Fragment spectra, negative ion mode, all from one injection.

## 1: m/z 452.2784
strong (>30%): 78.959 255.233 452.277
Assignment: A weak lead: LPE 16:0, C21H44NO7P, [M-H]-. Estimated probability 0.60.
Peak assignments: m/z 78.959 O3P-; m/z 255.233 C16H31O2- loss of C5H12NO5P; m/z 452.277 C21H43NO7P- (precursor)

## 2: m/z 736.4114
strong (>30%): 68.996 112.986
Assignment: C34H57F3N5O9-; most likely C32H57N5O7 as [M+CF3COO]-. No structure assigned. Another ion of the same compound would help confirm this. Estimated probability 0.93.
Peak assignments: m/z 68.996 CF3-; m/z 112.986 C2F3O2-

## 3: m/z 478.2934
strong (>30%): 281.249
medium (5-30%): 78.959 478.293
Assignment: A weak lead: LPE 18:1, C23H46NO7P, [M-H]-. Estimated probability 0.56.
Peak assignments: m/z 78.959 O3P-; m/z 281.249 C18H33O2- loss of C5H12NO5P; m/z 478.293 C23H45NO7P- (precursor)

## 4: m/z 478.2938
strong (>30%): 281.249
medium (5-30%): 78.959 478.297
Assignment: A weak lead: LPE 18:1, C23H46NO7P, [M-H]-. Estimated probability 0.56.
Peak assignments: m/z 78.959 O3P-; m/z 281.249 C18H33O2- loss of C5H12NO5P; m/z 478.297 C23H45NO7P- (precursor)

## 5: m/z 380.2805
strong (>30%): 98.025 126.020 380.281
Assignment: C22H38NO4-; most likely C22H39NO4 as [M-H]-. No structure assigned. Estimated probability 0.91.
Peak assignments: m/z 98.025 C4H4NO2-; m/z 126.020 C5H4NO3-; m/z 380.281 C22H38NO4- (precursor)
Chance of each structure for C22H39NO4 [M-H]-: 15% 3-oxo-N-[(3S)-2-oxooxolan-3-yl]octadecanamide, CCCCCCCCCCCCCCCC(=O)CC(=O)NC1CCOC1=O; 85% not listed

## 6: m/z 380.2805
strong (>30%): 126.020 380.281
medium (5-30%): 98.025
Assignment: C22H38NO4-; most likely C22H39NO4 as [M-H]-. No structure assigned. Estimated probability 0.91.
Peak assignments: m/z 98.025 C4H4NO2-; m/z 126.020 C5H4NO3-; m/z 380.281 C22H38NO4- (precursor)
Chance of each structure for C22H39NO4 [M-H]-: 15% 3-oxo-N-[(3S)-2-oxooxolan-3-yl]octadecanamide, CCCCCCCCCCCCCCCC(=O)CC(=O)NC1CCOC1=O; 85% not listed

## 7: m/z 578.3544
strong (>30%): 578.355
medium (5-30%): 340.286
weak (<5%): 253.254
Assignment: C28H52NO11-; most likely C28H53NO11 as [M-H]-. No structure assigned. A better scan would help confirm this. Estimated probability 0.77.
Peak assignments: m/z 253.254 C17H33O-; m/z 340.286 C20H38NO3-; m/z 578.355 C28H52NO11- (precursor)

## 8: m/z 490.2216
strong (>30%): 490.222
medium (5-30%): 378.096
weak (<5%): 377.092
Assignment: Ion formula C32H29N2O3-; adduct and structure open. What was isolated is the M+1 isotope of that ion.
